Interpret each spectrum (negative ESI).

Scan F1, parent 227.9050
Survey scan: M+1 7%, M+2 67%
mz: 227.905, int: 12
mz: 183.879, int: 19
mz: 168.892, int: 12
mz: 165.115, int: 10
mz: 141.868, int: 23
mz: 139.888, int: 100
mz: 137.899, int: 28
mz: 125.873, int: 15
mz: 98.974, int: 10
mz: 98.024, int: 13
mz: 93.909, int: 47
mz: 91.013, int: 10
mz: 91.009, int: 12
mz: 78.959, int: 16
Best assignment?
Likely inorganic or metal-containing ion. Retention 121 s. CE 35.

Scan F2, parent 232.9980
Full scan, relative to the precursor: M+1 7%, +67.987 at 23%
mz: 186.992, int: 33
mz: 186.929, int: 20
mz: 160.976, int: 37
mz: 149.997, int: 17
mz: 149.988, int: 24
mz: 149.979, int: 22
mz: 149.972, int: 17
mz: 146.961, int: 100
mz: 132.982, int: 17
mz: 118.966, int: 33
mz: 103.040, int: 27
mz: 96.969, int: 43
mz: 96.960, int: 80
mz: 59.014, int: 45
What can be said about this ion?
Neutral losses: CH2O2 to 186.992. Formula: undetermined. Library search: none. Retention 150 s. CE 35.

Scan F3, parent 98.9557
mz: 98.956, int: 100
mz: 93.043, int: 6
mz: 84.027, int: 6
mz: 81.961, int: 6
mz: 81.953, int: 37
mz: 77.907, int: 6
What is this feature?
Likely inorganic or metal-containing ion. Retention 183 s. CE 35.

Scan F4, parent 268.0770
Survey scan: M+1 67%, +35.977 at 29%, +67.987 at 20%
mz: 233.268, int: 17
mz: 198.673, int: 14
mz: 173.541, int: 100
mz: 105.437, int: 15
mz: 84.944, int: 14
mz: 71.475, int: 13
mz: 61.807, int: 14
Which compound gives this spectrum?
Ion formula C10H11N4O5-; adduct and structure open. The selected precursor is its M+1 isotope peak. Retention 249 s. CE 35.

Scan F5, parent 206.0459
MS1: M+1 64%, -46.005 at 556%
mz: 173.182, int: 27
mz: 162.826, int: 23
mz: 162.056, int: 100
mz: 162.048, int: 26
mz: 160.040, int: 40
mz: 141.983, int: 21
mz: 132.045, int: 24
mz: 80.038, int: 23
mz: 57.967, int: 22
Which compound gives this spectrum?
Neutral losses: CO2 to 162.056, CH2O2 to 160.040, C2H2O3 to 132.045. Formula: undetermined. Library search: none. Retention 350 s. CE 35.

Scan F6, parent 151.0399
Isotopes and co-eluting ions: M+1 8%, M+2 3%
mz: 107.050, int: 13 <C7H7O- (loss of CO2)>
mz: 93.034, int: 100 <C6H5O- from *Oc1ccccc1>
mz: 87.908, int: 12
Annotation?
[M-H]- of C8H8O3, probably Phenoxyacetic acid, O=C(O)COc1ccccc1. Class: Benzene and substituted derivatives. Retention 477 s. CE 35.
Structure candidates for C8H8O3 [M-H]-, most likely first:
- Phenoxyacetic acid, O=C(O)COc1ccccc1 0.77
- not listed 0.23

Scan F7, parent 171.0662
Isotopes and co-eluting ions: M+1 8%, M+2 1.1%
mz: 171.066, int: 14 <C8H11O4- (precursor)>
mz: 146.921, int: 2
mz: 127.076, int: 100 <C7H11O2- (loss of CO2)>
mz: 79.957, int: 3
Annotation?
Likely formula C8H12O4 ([M-H]-, ion C8H11O4-). Retention 479 s. CE 35.
Structure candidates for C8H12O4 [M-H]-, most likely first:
- 1,4-Cyclohexanedicarboxylic acid, O=C(O)C1CCC(C(=O)O)CC1 0.27
- not listed 0.73

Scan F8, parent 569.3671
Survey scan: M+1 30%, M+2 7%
mz: 569.364, int: 70 <C27H49N6O7- (precursor)>
mz: 521.760, int: 14
mz: 498.465, int: 15
mz: 351.279, int: 17 <C24H35N2->
mz: 344.815, int: 14
mz: 299.209, int: 38 <C14H27N4O3->
mz: 281.198, int: 45 <C14H25N4O2->
mz: 219.946, int: 14
mz: 215.250, int: 14
mz: 185.166, int: 21 <C10H21N2O->
mz: 169.098, int: 15 <C8H13N2O2->
mz: 130.087, int: 100 <C6H12NO2->
mz: 129.103, int: 27 <C6H13N2O->
mz: 87.056, int: 15 <C3H7N2O->
What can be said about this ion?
Likely formula C27H50N6O7 ([M-H]-, ion C27H49N6O7-). This scan alone may not settle the call. Retention 497 s. CE 35.

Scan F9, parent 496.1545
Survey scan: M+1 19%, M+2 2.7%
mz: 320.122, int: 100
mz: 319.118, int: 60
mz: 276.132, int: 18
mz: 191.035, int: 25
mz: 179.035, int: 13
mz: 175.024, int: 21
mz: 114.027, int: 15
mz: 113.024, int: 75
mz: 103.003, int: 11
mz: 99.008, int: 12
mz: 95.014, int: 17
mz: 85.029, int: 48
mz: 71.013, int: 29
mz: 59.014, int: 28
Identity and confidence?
Ion formula C23H27O12-; adduct and structure open. Class: Organooxygen compounds. The selected precursor is its M+1 isotope peak. Retention 504 s. CE 35.

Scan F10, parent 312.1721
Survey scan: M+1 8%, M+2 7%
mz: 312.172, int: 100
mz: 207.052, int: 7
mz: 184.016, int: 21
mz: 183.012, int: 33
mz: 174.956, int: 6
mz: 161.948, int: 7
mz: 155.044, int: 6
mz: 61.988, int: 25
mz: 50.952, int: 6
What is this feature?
Ion formula C17H27O3S-; adduct and structure open. The selected precursor is its M+1 isotope peak. Retention 537 s. CE 35.

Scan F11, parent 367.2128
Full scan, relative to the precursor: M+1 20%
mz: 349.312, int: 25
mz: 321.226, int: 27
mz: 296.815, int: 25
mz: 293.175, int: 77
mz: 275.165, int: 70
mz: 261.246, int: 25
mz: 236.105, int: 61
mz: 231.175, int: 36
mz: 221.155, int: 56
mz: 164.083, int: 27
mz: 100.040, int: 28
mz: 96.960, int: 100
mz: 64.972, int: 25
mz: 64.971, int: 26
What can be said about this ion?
Ion formula probably C20H31O6-. This scan alone may not settle the call. Retention 576 s. CE 35.

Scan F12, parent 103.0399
mz: 72.760, int: 9
mz: 72.672, int: 9
mz: 71.406, int: 9
mz: 68.570, int: 10
mz: 65.653, int: 10
mz: 65.143, int: 9
mz: 63.439, int: 9
mz: 59.014, int: 100 <C2H3O2- (loss of C2H4O)>
mz: 57.034, int: 9 <C3H5O- (loss of CH2O2)>
mz: 56.859, int: 10
mz: 53.332, int: 9
What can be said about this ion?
Ion formula C4H7O3-; adduct and structure open. The spectrum may be mixed. Retention 750 s. CE 35.

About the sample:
Organism: Homo sapiens
Acquired on: Thermo Fusion Tribrid Orbitrap
Sample metadata: clinical group: non-IBD control; treatment: none (non-IBD control); material: colon biopsy; chromatography: Reversed phase; ACQUITY UPLC CSH C18 (100 x 1 mm, 1.7 um); sample source: Biopsy; factor: Control
Title: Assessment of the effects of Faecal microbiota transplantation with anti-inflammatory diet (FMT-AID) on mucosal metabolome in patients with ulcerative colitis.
